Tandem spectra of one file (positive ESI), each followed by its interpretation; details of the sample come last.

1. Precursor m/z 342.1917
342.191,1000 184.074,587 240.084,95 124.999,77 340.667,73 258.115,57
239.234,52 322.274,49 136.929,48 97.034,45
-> Not annotated. Elutes at 492 s.

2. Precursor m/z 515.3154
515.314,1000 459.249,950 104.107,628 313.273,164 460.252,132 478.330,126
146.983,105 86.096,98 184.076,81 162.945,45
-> Losses from the precursor: C4H8 to 459.249. Small ions: 104.107 C5H14NO+, 86.096 C5H12N+. Commonly read as 104.107 (choline), though other structures fit. Elutes at 497 s.

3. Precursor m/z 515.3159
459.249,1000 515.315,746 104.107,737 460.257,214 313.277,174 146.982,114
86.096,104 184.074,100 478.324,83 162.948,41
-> Small ions: 104.107 C5H14NO+, 86.096 C5H12N+. Commonly read as 104.107 (choline), though other structures fit. Elutes at 498 s.

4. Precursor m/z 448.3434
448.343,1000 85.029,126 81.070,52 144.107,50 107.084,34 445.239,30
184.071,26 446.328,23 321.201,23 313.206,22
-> Tentative composition C27H46NO4+. Elutes at 502 s.

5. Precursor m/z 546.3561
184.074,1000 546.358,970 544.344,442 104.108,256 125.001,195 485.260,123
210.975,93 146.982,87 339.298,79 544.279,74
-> A weak lead: LPC 20:3, C28H52NO7P, [M+H]+. (p = 0.58). Elutes at 502 s.
Peak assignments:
- 104.108: C5H14NO+
- 125.001: C2H6O4P+
- 184.074: C5H15NO4P+
- 546.358: C28H53NO7P+ precursor

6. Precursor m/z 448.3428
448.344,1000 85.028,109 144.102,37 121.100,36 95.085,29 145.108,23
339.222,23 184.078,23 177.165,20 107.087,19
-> Tentative composition C27H46NO4+. (p = 0.79). Elutes at 503 s.
Peak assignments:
- 85.028: C4H5O2+
- 95.085: C7H11+
- 107.087: C8H11+
- 121.100: C9H13+
- 144.102: C7H14NO2+
- 177.165: C13H21+
- 448.344: C27H46NO4+ precursor

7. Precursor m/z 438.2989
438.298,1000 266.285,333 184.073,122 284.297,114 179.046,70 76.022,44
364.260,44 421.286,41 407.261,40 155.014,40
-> Tentative composition C21H45NO6P+. (p = 0.89). Elutes at 505 s.
Peak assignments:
- 179.046: C6H12O4P+
- 184.073: C5H15NO4P+
- 266.285: C18H36N+
- 284.297: C18H38NO+
- 364.260: C18H39NO4P+ loss of C3H6O2
- 438.298: C21H45NO6P+ precursor

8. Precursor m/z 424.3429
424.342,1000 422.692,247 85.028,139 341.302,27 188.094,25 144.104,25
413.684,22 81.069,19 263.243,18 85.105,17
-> Tentative composition C25H46NO4+. Elutes at 506 s.

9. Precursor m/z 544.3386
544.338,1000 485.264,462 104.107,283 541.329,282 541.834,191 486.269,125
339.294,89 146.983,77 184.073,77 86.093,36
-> C26H52NNaO7P+; most likely C26H52NO7P as [M+Na]+. No structure assigned. Likely class: Glycerophospholipids. (p = 0.95). Elutes at 507 s.
Peak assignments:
- 104.107: C5H14NO+
- 146.983: C4H4O4P+
- 485.264: C23H43NaO7P+ loss of C3H9N
- 544.338: C26H52NNaO7P+ precursor

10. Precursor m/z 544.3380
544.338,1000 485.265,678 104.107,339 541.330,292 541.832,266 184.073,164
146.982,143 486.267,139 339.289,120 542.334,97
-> C26H52NNaO7P+; most likely C26H52NO7P as [M+Na]+. No structure assigned. Likely class: Glycerophospholipids. (p = 0.95). Elutes at 509 s.
Peak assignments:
- 104.107: C5H14NO+
- 146.982: C2H5NaO4P+
- 485.265: C23H43NaO7P+ loss of C3H9N

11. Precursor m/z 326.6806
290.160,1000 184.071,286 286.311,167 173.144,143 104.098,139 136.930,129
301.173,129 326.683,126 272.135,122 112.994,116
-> Unknown. Elutes at 509 s.

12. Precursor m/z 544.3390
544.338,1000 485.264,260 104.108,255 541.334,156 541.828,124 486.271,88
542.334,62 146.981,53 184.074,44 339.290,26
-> C26H52NNaO7P+; most likely C26H52NO7P as [M+Na]+. No structure assigned. Likely class: Glycerophospholipids. (p = 0.93). Elutes at 510 s.
Peak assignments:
- 104.108: C5H14NO+
- 146.981: C2H5NaO4P+
- 485.264: C23H43NaO7P+ loss of C3H9N
- 544.338: C26H52NNaO7P+ precursor

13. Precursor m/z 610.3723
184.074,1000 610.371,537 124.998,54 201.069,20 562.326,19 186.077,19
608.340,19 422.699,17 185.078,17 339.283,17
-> A weak lead: PC 21:1;O2, C29H56NO10P, [M+H]+. (p = 0.69). Elutes at 510 s.

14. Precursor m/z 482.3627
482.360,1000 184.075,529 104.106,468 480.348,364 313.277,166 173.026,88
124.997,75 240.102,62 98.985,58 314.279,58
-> Composition C24H53NO6P+; not identified further. A better scan would help confirm this. Elutes at 510 s.

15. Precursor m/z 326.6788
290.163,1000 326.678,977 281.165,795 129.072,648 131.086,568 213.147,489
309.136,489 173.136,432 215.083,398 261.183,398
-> Unassigned. Elutes at 511 s.

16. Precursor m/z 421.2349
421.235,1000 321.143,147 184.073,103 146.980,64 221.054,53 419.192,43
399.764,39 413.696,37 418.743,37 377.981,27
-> Unknown. Elutes at 512 s.

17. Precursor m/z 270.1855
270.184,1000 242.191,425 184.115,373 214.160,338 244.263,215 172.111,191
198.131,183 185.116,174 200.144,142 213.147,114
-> Tentative composition C18H24NO+. A better scan would help confirm this. Elutes at 524 s.

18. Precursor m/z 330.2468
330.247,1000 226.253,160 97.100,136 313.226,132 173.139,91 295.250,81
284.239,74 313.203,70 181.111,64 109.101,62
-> Tentative composition C18H36NO2S+. A better scan would help confirm this. Elutes at 524 s.

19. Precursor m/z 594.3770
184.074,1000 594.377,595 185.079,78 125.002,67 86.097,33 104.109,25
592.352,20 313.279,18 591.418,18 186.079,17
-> A weak lead: PC 21:1;O, C29H56NO9P, [M+H]+. (p = 0.52). Elutes at 525 s.

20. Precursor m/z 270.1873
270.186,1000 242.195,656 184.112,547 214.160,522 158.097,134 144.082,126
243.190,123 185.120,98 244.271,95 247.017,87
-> Tentative composition C18H24NO+. A better scan would help confirm this. Elutes at 525 s.

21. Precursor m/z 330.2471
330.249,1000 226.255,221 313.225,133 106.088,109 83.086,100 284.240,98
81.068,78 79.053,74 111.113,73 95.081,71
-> Tentative composition C18H36NO2S+. A better scan would help confirm this. Elutes at 525 s.

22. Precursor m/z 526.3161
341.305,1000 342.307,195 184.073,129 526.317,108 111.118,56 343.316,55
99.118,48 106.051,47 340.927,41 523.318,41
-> A weak lead: LPS 18:0, C24H48NO9P, [M+H]+. (p = 0.65). Elutes at 526 s.
Peak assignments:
- 106.051: C3H8NO3+
- 111.118: C8H15+
- 184.073: C5H15NO4P+
- 341.305: C21H41O3+
- 526.317: C24H49NO9P+ precursor

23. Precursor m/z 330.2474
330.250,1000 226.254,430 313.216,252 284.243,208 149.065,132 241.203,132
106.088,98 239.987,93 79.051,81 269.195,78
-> Losses from the precursor: CH2O2 to 284.243. Elutes at 526 s.

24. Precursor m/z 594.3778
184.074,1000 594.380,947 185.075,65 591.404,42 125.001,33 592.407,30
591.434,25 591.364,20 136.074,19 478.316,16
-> A weak lead: PC 21:1;O, C29H56NO9P, [M+H]+. (p = 0.52). Elutes at 527 s.
Peak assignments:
- 184.074: C5H15NO4P+
- 594.380: C29H57NO9P+ precursor

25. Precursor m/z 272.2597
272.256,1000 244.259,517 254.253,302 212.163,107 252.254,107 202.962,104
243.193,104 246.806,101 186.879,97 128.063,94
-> Composition C16H34NO2+; not identified further. A better scan would help confirm this. Elutes at 527 s.

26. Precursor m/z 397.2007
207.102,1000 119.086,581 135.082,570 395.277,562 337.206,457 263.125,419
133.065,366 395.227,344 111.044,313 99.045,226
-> Tentative composition C24H29O5+. Some main peaks are unassigned, so the spectrum may be mixed. Elutes at 532 s.

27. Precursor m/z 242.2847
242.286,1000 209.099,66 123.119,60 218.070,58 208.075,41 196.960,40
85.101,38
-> Tentative composition C16H36N+. Elutes at 534 s.

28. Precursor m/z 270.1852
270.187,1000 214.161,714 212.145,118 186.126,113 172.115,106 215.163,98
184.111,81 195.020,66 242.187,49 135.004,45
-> Composition C18H24NO+; not identified further. A better scan would help confirm this. Elutes at 536 s.

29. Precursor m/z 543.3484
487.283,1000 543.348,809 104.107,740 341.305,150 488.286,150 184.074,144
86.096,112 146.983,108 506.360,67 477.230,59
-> Losses from the precursor: C4H8 to 487.283. Small ions: 104.107 C5H14NO+, 86.096 C5H12N+. Commonly read as 104.107 (choline), though other structures fit. Elutes at 544 s.

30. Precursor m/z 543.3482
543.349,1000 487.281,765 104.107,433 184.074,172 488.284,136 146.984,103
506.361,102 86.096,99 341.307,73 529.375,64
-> Small ions: 104.107 C5H14NO+, 86.096 C5H12N+. Commonly read as 104.107 (choline), though other structures fit. Elutes at 545 s.

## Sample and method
Organism: Mus musculus
Acquired on: Bruker impact HD (Q-TOF)
Preparation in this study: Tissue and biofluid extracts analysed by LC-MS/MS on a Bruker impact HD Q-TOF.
This injection: material: fetal liver; treatment: poly(I:C) (maternal immune stimulation); time: embryonic day 17.5
Data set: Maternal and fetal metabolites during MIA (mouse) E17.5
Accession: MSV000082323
